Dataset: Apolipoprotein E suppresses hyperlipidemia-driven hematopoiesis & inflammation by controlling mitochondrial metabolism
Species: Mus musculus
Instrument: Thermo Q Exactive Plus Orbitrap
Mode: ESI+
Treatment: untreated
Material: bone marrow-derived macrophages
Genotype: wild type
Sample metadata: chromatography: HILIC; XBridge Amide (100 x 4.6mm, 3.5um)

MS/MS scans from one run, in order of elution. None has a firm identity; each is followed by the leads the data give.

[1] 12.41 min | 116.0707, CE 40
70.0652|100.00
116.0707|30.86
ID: Tentatively Proline, O=C(O)C1CCCN1 (C5H9NO2, [M+H]+).
Structure candidates for C5H9NO2 [M+H]+, most likely first: Proline, O=C(O)C1CCCN1, p=52% | none of these, p=48%
Fragment ions: 70.0652 = C4H8N+ | 116.0707 = C5H10NO2+ precursor

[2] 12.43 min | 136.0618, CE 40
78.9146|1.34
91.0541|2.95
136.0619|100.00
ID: The ion is C5H6N5+. This scan alone may not settle the call.

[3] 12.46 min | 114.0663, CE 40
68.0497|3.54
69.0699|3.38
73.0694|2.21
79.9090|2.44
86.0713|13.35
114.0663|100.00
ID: Ion C4H8N3O+, likely [M+H]+ of C4H7N3O; structure open.
Structure candidates for C4H7N3O [M+H]+, most likely first: Creatinine, CN1CC(=O)NC1=N, p=30% | none of these, p=70%
Fragment ions: 86.0713 = C3H8N3+ | 114.0663 = C4H8N3O+ precursor

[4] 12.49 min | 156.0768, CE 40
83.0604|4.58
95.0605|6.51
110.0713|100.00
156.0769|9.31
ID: Likely histidine, NC(Cc1c[nH]cn1)C(=O)O (C6H9N3O2, [M+H]+).
Structure candidates for C6H9N3O2 [M+H]+, most likely first: histidine, NC(Cc1c[nH]cn1)C(=O)O, p=75% | none of these, p=25%
Fragment ions: 83.0604 = C4H7N2+ | 95.0605 = C5H7N2+ | 110.0713 = C5H8N3+ histidine immonium | 156.0769 = C6H10N3O2+ precursor

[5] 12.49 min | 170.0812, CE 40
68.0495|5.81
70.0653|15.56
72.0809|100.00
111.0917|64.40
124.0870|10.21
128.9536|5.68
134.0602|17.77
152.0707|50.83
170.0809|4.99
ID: Tentatively pyridoxine, Cc1ncc(CO)c(CO)c1O (C8H11NO3, [M+H]+). The spectrum may be mixed.
Structure candidates for C8H11NO3 [M+H]+, most likely first: pyridoxine, Cc1ncc(CO)c(CO)c1O, p=62% | 1-[3,4-bis(hydroxymethyl)-1H-pyrrol-2-yl]ethanone, CC(=O)c1[nH]cc(CO)c1CO, p=4% | none of these, p=34%
Fragment ions: 68.0495 = C4H6N+ | 70.0653 = C4H8N+ | 72.0809 = C4H10N+ | 134.0602 = C8H8NO+ | 152.0707 = C8H10NO2+ | 170.0809 = C8H12NO3+ precursor

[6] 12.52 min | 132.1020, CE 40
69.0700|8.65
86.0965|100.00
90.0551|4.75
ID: [M+H]+ of C6H13NO2; a weak lead is Leucine, CC(C)CC(N)C(=O)O or something close to it.
Structure candidates for C6H13NO2 [M+H]+, most likely first: Leucine, CC(C)CC(N)C(=O)O, p=31% | Isoleucine, CCC(C)C(N)C(=O)O, p=10% | none of these, p=59%
Fragment ions: 69.0700 = C5H9+ | 86.0965 = C5H12N+ | 90.0551 = C3H8NO2+

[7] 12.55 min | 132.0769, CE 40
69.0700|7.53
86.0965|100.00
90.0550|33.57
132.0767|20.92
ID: The ion is C4H10N3O2+. Much of the strong signal is not assigned to this ion. The spectrum may be mixed.

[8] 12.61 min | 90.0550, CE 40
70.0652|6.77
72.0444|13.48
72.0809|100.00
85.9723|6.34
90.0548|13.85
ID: The ion is C3H8NO2+. May be an in-source fragment. Much of the strong signal is not assigned to this ion.

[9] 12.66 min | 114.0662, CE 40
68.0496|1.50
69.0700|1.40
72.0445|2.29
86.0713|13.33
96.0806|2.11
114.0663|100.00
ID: Ion C4H8N3O+, likely [M+H]+ of C4H7N3O; structure open.
Structure candidates for C4H7N3O [M+H]+, most likely first: Creatinine, Cn1cc(O)nc1N, p=33% | none of these, p=67%
Fragment ions: 72.0445 = C3H6NO+ | 86.0713 = C3H8N3+ | 114.0663 = C4H8N3O+ precursor

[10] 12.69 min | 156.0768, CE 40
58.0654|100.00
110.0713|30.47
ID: Tentatively histidine, NC(Cc1c[nH]cn1)C(=O)O (C6H9N3O2, [M+H]+). The spectrum may be mixed.
Structure candidates for C6H9N3O2 [M+H]+, most likely first: histidine, NC(Cc1c[nH]cn1)C(=O)O, p=51% | none of these, p=49%
Fragment ions: 58.0654 = C3H8N+ | 110.0713 = C5H8N3+

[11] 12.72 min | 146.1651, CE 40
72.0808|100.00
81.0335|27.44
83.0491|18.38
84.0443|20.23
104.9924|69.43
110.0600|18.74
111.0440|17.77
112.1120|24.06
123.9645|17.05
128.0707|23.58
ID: Ion C7H20N3+, likely [M+H]+ of C7H19N3; structure open. Much of the strong signal is not assigned to this ion. The spectrum may be mixed.

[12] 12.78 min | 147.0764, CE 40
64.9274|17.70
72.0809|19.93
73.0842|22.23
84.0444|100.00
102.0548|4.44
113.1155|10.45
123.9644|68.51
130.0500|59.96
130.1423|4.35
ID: Likely Glutamine, NC(=O)CCC(N)C(=O)O (C5H10N2O3, [M+H]+). The spectrum may be mixed.
Structure candidates for C5H10N2O3 [M+H]+, most likely first: Glutamine, NC(=O)CCC(N)C(=O)O, p=86% | none of these, p=14%
Fragment ions: 72.0809 = C4H10N+ | 84.0444 = C4H6NO+ | 102.0548 = C4H8NO2+ | 130.0500 = C5H8NO3+

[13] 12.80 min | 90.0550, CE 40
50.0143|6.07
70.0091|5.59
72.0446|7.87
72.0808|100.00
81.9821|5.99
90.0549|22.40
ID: Tentative composition C3H8NO2+. May be an in-source fragment. Much of the strong signal is not assigned to this ion.

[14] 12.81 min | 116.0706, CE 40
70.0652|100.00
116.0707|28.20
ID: Tentatively Proline, O=C(O)C1CCCN1 (C5H9NO2, [M+H]+).
Structure candidates for C5H9NO2 [M+H]+, most likely first: Proline, O=C(O)C1CCCN1, p=52% | none of these, p=48%
Fragment ions: 70.0652 = C4H8N+ | 116.0707 = C5H10NO2+ precursor

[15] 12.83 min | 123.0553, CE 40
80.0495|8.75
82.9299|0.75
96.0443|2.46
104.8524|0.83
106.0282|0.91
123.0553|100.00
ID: Likely Nicotinamide, NC(=O)c1cccnc1 or a close isomer (C6H6N2O, [M+H]+). Class: Pyridines and derivatives.
Structure candidates for C6H6N2O [M+H]+, most likely first: Nicotinamide, NC(=O)c1cccnc1, p=45% | none of these, p=55%
Fragment ions: 80.0495 = C5H6N+ | 96.0443 = C5H6NO+ | 106.0282 = C6H4NO+ | 123.0553 = C6H7N2O+ precursor

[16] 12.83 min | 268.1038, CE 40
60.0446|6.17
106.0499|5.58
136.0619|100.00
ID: Likely Adenosine, Nc1ncnc2c1ncn2C1OC(CO)C(O)C1O (C10H13N5O4, [M+H]+).
Structure candidates for C10H13N5O4 [M+H]+, most likely first: Adenosine, Nc1ncnc2c1ncn2C1OC(CO)C(O)C1O, p=89% | none of these, p=11%
Fragment ions: 60.0446 = C2H6NO+ | 106.0499 = C3H8NO3+ | 136.0619 = C5H6N5+ protonated adenine

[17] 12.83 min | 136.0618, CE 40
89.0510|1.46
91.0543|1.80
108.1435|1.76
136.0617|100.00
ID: Tentative composition C5H6N5+. May be an in-source fragment. The spectrum may be mixed.

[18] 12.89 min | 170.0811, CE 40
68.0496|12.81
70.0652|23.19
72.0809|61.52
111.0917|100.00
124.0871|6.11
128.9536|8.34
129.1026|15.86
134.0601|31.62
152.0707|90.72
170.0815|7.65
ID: The ion is C8H12NO3+. The spectrum may be mixed.
Fragment ions: 68.0496 = C4H6N+ | 70.0652 = C4H8N+ | 72.0809 = C4H10N+ | 134.0601 = C8H8NO+ | 152.0707 = C8H10NO2+ | 170.0815 = C8H12NO3+ precursor

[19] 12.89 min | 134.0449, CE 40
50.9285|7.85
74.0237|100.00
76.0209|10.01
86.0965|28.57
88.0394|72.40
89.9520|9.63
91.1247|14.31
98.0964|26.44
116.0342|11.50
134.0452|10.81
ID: Likely Aspartic acid, NC(CC(=O)O)C(=O)O (C4H7NO4, [M+H]+). Class: Carboxylic acids and derivatives. This scan alone may not settle the call. The spectrum may be mixed.
Structure candidates for C4H7NO4 [M+H]+, most likely first: Aspartic acid, NC(CC(=O)O)C(=O)O, p=90% | none of these, p=10%
Fragment ions: 74.0237 = C2H4NO2+ | 88.0394 = C3H6NO2+ | 116.0342 = C4H6NO3+ | 134.0452 = C4H8NO4+ precursor

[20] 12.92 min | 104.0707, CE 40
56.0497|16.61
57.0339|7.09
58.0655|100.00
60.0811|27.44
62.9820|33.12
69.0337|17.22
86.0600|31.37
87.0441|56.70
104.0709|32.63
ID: Ion C4H10NO2+, likely [M+H]+ of C4H9NO2; structure open.
Fragment ions: 56.0497 = C3H6N+ | 57.0339 = C3H5O+ | 58.0655 = C3H8N+ | 60.0811 = C3H10N+ | 69.0337 = C4H5O+ | 86.0600 = C4H8NO+ | 87.0441 = C4H7O2+ | 104.0709 = C4H10NO2+ precursor

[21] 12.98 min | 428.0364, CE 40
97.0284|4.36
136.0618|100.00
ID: Likely Adenosine 5'-diphosphate, Nc1ncnc2c1ncn2C1OC(COP(=O)(O)OP(=O)(O)O)C(O)C1O or a close isomer (C10H15N5O10P2, [M+H]+).
Structure candidates for C10H15N5O10P2 [M+H]+, most likely first: Adenosine 5'-diphosphate, Nc1ncnc2c1ncn2C1OC(COP(=O)(O)OP(=O)(O)O)C(O)C1O, p=46% | Adenosine 3',5'-diphosphate, Nc1ncnc2c1ncn2C1OC(COP(=O)(O)O)C(OP(=O)(O)O)C1O, p=6% | none of these, p=48%
Fragment ions: 97.0284 = C5H5O2+ | 136.0618 = C5H6N5+

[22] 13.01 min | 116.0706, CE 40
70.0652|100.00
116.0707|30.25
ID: Tentatively Proline, O=C(O)C1CCCN1 (C5H9NO2, [M+H]+).
Structure candidates for C5H9NO2 [M+H]+, most likely first: Proline, O=C(O)C1CCCN1, p=52% | none of these, p=48%
Fragment ions: 70.0652 = C4H8N+ | 116.0707 = C5H10NO2+ precursor

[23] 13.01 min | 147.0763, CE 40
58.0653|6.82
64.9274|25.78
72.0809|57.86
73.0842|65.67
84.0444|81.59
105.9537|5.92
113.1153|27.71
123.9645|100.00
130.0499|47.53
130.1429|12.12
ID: The ion is C5H11N2O3+. This scan alone may not settle the call. Much of the strong signal is not assigned to this ion. The spectrum may be mixed.

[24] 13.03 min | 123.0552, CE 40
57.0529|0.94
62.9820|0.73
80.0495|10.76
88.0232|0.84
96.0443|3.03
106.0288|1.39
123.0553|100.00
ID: [M+H]+ of C6H6N2O; a weak lead is Nicotinamide, NC(=O)c1cccnc1 or something close to it.
Structure candidates for C6H6N2O [M+H]+, most likely first: Nicotinamide, NC(=O)c1cccnc1, p=45% | none of these, p=55%
Fragment ions: 80.0495 = C5H6N+ | 96.0443 = C5H6NO+ | 106.0288 = C6H4NO+ | 123.0553 = C6H7N2O+ precursor

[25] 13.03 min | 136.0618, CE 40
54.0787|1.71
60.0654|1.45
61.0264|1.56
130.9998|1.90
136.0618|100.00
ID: Tentative composition C5H6N5+.

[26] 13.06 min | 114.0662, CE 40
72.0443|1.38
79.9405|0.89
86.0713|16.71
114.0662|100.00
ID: Ion C4H8N3O+, likely [M+H]+ of C4H7N3O; structure open.
Structure candidates for C4H7N3O [M+H]+, most likely first: Creatinine, CN1CC(=O)NC1=N, p=30% | none of these, p=70%
Fragment ions: 72.0443 = C3H6NO+ | 86.0713 = C3H8N3+ | 114.0662 = C4H8N3O+ precursor

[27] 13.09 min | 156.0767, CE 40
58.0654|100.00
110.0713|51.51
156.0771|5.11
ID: Tentatively histidine, NC(Cc1c[nH]cn1)C(=O)O (C6H9N3O2, [M+H]+). The spectrum may be mixed.
Structure candidates for C6H9N3O2 [M+H]+, most likely first: histidine, NC(Cc1c[nH]cn1)C(=O)O, p=51% | none of these, p=49%
Fragment ions: 58.0654 = C3H8N+ | 110.0713 = C5H8N3+ | 156.0771 = C6H10N3O2+ precursor

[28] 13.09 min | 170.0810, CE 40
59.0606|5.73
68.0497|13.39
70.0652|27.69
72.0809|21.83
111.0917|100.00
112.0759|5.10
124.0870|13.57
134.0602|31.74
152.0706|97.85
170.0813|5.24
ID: The ion is C8H12NO3+. The spectrum may be mixed.
Fragment ions: 68.0497 = C4H6N+ | 70.0652 = C4H8N+ | 72.0809 = C4H10N+ | 112.0759 = C6H10NO+ | 134.0602 = C8H8NO+ | 152.0706 = C8H10NO2+ | 170.0813 = C8H12NO3+ precursor

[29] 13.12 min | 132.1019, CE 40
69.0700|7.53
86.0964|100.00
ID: [M+H]+ of C6H13NO2; a weak lead is Leucine, CC(C)CC(N)C(=O)O or something close to it.
Structure candidates for C6H13NO2 [M+H]+, most likely first: Leucine, CC(C)CC(N)C(=O)O, p=31% | Isoleucine, CCC(C)C(N)C(=O)O, p=10% | none of these, p=59%
Fragment ions: 69.0700 = C5H9+ | 86.0964 = C5H12N+

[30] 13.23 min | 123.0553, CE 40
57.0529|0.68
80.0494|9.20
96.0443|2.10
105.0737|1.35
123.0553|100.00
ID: [M+H]+ of C6H6N2O; a weak lead is Nicotinamide, NC(=O)c1cccnc1 or something close to it.
Structure candidates for C6H6N2O [M+H]+, most likely first: Nicotinamide, NC(=O)c1cccnc1, p=45% | Isonicotinamide, NC(=O)c1ccncc1, p=3% | none of these, p=52%
Fragment ions: 80.0494 = C5H6N+ | 96.0443 = C5H6NO+ | 123.0553 = C6H7N2O+ precursor

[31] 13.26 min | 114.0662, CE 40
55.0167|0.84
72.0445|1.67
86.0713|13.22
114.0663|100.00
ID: Ion C4H8N3O+, likely [M+H]+ of C4H7N3O; structure open.
Structure candidates for C4H7N3O [M+H]+, most likely first: Creatinine, CN1CC(=O)NC1=N, p=30% | 1-(2,3-dihydro-1H-1,2,4-triazol-5-yl)ethanone, CC(=O)C1=NCNN1, p=4% | none of these, p=66%
Fragment ions: 72.0445 = C3H6NO+ | 86.0713 = C3H8N3+ | 114.0663 = C4H8N3O+ precursor

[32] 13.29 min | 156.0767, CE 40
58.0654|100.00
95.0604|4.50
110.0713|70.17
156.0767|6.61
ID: Likely histidine, NC(Cc1c[nH]cn1)C(=O)O (C6H9N3O2, [M+H]+). The spectrum may be mixed.
Structure candidates for C6H9N3O2 [M+H]+, most likely first: histidine, NC(Cc1c[nH]cn1)C(=O)O, p=87% | none of these, p=13%
Fragment ions: 58.0654 = C3H8N+ | 95.0604 = C5H7N2+ | 110.0713 = C5H8N3+ histidine immonium | 156.0767 = C6H10N3O2+ precursor

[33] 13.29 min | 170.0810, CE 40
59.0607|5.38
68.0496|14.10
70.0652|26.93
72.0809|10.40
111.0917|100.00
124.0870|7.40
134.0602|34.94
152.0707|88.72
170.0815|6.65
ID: The ion is C8H12NO3+. The spectrum may be mixed.
Fragment ions: 68.0496 = C4H6N+ | 70.0652 = C4H8N+ | 72.0809 = C4H10N+ | 134.0602 = C8H8NO+ | 152.0707 = C8H10NO2+ | 170.0815 = C8H12NO3+ precursor

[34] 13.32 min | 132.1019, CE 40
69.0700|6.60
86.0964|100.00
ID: [M+H]+ of C6H13NO2; a weak lead is Isoleucine, CCC(C)C(N)C(=O)O or something close to it.
Structure candidates for C6H13NO2 [M+H]+, most likely first: Isoleucine, CCC(C)C(N)C(=O)O, p=26% | Leucine, CC(C)CC(N)C(=O)O, p=9% | Norleucine, CCCCC(N)C(=O)O, p=3% | none of these, p=62%
Fragment ions: 69.0700 = C5H9+ | 86.0964 = C5H12N+
